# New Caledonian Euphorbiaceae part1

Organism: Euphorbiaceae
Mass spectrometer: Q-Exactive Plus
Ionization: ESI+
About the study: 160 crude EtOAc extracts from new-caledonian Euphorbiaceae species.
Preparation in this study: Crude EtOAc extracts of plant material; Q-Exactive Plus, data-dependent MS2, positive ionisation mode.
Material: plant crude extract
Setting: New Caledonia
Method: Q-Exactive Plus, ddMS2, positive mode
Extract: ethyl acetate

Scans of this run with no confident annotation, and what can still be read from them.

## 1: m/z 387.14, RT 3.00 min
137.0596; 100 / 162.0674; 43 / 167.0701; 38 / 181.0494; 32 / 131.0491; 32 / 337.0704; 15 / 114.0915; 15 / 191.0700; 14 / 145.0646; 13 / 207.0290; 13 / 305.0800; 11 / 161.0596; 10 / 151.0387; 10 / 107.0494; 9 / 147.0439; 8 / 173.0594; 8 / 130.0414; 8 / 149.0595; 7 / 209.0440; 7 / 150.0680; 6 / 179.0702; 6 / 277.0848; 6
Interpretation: No confident match or formula.

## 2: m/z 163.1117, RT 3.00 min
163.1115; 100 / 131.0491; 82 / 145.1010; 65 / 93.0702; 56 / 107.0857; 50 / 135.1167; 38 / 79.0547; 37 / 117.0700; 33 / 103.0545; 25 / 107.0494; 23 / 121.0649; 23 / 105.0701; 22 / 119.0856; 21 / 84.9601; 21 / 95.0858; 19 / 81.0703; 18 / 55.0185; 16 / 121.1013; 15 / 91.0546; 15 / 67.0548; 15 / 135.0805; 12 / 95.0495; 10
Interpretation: Small ions: 119.0856 C9H11+, 117.0700 C9H9+, 107.0857 C8H11+, 105.0701 C8H9+, 103.0545 C8H7+, 95.0858 C7H11+, 93.0702 C7H9+, 91.0546 C7H7+, 81.0703 C6H9+, 79.0547 C6H7+, 67.0548 C5H7+, 55.0185 C3H3O+. Possible markers: 91.0546 (benzyl or tropylium).

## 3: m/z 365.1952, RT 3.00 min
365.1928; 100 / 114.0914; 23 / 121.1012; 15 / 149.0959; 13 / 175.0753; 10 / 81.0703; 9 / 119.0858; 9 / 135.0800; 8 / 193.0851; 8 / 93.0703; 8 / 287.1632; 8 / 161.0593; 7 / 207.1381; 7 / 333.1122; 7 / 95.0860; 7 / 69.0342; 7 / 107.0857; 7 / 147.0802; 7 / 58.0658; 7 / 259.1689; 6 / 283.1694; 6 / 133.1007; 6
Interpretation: Small ions: 119.0858 C9H11+, 107.0857 C8H11+, 95.0860 C7H11+, 93.0703 C7H9+, 81.0703 C6H9+, 58.0658 C3H8N+.

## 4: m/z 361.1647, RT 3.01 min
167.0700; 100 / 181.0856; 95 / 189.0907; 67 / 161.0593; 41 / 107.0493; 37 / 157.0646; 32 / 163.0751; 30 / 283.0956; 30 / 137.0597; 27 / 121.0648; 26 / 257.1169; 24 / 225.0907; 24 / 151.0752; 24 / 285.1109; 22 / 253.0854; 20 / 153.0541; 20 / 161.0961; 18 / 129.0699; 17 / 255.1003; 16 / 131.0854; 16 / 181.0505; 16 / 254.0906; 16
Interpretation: Possibly a dimer of the ion at 181.0856. Small ions: 129.0699 C10H9+.

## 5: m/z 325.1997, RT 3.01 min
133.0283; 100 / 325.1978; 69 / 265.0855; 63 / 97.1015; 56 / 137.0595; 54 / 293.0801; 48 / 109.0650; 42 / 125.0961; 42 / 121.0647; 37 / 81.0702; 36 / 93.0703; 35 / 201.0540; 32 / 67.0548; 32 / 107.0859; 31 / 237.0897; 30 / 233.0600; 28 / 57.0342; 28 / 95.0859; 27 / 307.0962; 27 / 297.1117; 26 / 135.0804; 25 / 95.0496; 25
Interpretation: Small ions: 107.0859 C8H11+, 97.1015 C7H13+, 95.0859 C7H11+, 93.0703 C7H9+, 81.0702 C6H9+, 67.0548 C5H7+, 57.0342 C3H5O+.

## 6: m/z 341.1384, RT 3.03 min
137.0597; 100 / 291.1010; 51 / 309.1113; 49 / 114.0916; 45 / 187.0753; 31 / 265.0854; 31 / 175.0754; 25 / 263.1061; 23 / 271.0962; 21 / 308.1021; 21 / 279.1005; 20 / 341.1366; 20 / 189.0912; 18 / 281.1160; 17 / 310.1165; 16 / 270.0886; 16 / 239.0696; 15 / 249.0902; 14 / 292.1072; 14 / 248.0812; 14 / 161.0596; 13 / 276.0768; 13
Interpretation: Unknown.

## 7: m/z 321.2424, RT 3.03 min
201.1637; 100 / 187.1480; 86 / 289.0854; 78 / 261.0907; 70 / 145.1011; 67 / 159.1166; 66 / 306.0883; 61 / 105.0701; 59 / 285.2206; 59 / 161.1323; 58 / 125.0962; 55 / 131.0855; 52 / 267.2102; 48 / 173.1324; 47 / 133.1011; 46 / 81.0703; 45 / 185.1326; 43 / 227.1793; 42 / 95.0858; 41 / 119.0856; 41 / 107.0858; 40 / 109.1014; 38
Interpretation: Small ions: 119.0856 C9H11+, 109.1014 C8H13+, 107.0858 C8H11+, 105.0701 C8H9+, 95.0858 C7H11+, 81.0703 C6H9+.

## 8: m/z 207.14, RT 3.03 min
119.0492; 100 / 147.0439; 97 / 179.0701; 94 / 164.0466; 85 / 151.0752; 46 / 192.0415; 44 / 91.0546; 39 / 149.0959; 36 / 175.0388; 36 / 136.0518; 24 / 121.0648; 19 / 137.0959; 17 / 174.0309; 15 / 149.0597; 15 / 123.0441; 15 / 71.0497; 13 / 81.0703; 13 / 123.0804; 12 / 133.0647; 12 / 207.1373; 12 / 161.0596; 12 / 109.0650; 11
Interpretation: Small ions: 91.0546 C7H7+, 81.0703 C6H9+. Possible markers: 91.0546 (benzyl or tropylium).
